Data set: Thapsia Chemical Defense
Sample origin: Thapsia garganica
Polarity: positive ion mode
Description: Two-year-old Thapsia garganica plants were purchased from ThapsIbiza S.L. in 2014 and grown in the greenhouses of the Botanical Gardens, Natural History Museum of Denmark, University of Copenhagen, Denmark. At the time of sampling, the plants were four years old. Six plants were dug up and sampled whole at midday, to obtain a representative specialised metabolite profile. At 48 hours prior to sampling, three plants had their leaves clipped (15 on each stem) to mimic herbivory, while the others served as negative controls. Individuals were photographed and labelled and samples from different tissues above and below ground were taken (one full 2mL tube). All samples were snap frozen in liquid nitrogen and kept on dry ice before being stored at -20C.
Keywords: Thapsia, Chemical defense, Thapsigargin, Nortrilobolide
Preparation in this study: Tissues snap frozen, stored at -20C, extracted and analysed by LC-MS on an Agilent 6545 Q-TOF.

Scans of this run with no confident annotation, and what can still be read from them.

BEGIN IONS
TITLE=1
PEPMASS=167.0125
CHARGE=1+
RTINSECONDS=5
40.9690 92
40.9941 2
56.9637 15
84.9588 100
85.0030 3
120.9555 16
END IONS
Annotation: Reads as inorganic or metal-containing ion.

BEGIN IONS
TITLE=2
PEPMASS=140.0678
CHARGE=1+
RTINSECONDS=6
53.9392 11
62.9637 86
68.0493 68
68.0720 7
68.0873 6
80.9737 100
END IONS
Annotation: Reads as inorganic or metal-containing ion. This scan alone may not settle the call.

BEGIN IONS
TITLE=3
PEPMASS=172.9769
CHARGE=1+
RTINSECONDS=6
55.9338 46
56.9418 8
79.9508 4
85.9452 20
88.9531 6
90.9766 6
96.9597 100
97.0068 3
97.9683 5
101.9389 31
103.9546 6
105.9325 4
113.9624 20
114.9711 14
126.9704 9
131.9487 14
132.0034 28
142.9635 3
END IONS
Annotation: Reads as inorganic or metal-containing ion.

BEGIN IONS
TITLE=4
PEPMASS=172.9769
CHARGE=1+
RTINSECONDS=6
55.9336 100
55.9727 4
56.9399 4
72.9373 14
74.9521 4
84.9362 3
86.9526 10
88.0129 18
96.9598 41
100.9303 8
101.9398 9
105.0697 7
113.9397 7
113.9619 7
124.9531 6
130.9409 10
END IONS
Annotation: Reads as inorganic or metal-containing ion.

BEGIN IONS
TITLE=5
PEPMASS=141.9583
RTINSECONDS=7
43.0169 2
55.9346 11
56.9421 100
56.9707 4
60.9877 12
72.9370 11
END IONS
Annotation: Reads as inorganic or metal-containing ion.

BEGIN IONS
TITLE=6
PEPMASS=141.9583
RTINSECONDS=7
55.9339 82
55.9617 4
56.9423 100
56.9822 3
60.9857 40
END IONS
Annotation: Reads as inorganic or metal-containing ion.

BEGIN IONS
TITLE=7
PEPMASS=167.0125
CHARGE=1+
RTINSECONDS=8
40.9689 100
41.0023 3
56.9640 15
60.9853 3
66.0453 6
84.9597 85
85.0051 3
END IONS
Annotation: Reads as inorganic or metal-containing ion.

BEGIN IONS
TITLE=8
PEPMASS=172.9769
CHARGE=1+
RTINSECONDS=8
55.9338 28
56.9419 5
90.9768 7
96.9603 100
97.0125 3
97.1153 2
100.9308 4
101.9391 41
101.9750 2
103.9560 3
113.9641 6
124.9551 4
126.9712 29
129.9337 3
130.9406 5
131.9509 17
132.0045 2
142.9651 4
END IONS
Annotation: Reads as inorganic or metal-containing ion.
